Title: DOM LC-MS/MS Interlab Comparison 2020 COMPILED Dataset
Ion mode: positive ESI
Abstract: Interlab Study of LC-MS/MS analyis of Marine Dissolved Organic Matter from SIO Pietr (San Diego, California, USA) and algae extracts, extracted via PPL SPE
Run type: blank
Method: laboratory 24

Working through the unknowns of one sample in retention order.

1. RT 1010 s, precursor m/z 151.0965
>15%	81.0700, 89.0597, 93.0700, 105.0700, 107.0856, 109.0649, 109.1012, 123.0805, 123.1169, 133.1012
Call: C6H15O4+; most likely C6H14O4 as [M+H]+. No structure assigned. Much of the strong signal is not assigned to this ion.

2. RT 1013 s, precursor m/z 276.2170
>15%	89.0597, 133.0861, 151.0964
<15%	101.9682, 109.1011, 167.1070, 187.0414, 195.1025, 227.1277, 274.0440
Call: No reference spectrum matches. Formula candidates: C14H30NO4+ (score 0.72, explains 50%). Assuming C14H30NO4+: main product ions: 151.0964 C6H15O4+, 109.1011 C8H13+.

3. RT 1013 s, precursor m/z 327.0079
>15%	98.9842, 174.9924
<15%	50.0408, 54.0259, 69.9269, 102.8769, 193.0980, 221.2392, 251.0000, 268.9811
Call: Best ion formula, uncertain: C9H19Cl3O4P+.
Chance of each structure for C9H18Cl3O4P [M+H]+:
- Tris(2-chloropropyl) phosphate, CC(Cl)COP(=O)(OCC(C)Cl)OCC(C)Cl, p=0.19
- Tris(1-chloro-2-propyl)phosphate, CC(CCl)OP(=O)(OC(C)CCl)OC(C)CCl, p=0.17
- bis(1-chloropropan-2-yl) 2-chloropropyl phosphate, CC(Cl)COP(=O)(OC(C)CCl)OC(C)CCl, p=0.06
- 1-chloropropan-2-yl bis(2-chloropropyl) phosphate, CC(Cl)COP(=O)(OCC(C)Cl)OC(C)CCl, p=0.04
- Tris(3-chloropropyl) phosphate, O=P(OCCCCl)(OCCCCl)OCCCCl, p=0.04
- none of these, p=0.50

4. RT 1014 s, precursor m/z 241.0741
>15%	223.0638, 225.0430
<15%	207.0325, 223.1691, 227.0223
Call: Reads as siloxane background ion.

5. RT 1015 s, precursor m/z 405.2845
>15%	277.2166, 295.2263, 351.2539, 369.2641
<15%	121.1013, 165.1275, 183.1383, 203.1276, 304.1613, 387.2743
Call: A weak lead: MG 18:1;O3, C21H40O7, [M+H]+.
Assigned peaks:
- 121.1013 C9H13+
- 165.1275 C11H17O+
- 183.1383 C11H19O2+
- 203.1276 C10H19O4+
- 277.2166 C18H29O2+
- 295.2263 C18H31O3+
- 351.2539 C21H35O4+ (3 H2O lost)
- 369.2641 C21H37O5+ (2 H2O lost)
- 387.2743 C21H39O6+ (H2O lost)

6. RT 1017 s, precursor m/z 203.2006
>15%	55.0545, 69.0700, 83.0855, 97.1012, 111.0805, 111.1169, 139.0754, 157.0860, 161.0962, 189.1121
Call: C12H27O2+; most likely C12H26O2 as [M+H]+. No structure assigned.
Assigned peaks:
- 55.0545 C4H7+
- 69.0700 C5H9+
- 83.0855 C6H11+
- 97.1012 C7H13+
- 111.1169 C8H15+ (C4H12O2 lost)
Chance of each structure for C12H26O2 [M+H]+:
- 1,1-Dimethoxydecane, CCCCCCCCCC(OC)OC, p=0.25
- 1,12-Dodecanediol, OCCCCCCCCCCCCO, p=0.13
- 1,2-dodecanediol, CCCCCCCCCCC(O)CO, p=0.04
- none of these, p=0.58

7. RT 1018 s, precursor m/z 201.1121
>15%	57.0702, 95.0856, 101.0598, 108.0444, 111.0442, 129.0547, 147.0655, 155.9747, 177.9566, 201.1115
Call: The ion at 101.0598 would be the monomer if this is a proton-bound dimer. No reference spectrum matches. Formula: undetermined. Low-mass fragments fit 147.0655 C6H11O4+, 129.0547 C6H9O3+, 111.0442 C6H7O2+, 101.0598 C5H9O2+, 95.0856 C7H11+, 57.0702 C4H9+.

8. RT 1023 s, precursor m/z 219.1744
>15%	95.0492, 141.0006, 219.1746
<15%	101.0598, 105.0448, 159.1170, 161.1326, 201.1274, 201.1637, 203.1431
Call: Composition C15H23O+; not identified further.
Assigned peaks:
- 95.0492 C6H7O+
- 159.1170 C12H15+ (C3H8O lost)
- 161.1326 C12H17+ (C3H6O lost)
- 201.1637 C15H21+ (H2O lost)
- 203.1431 C14H19O+ (CH4 lost)
- 219.1746 precursor
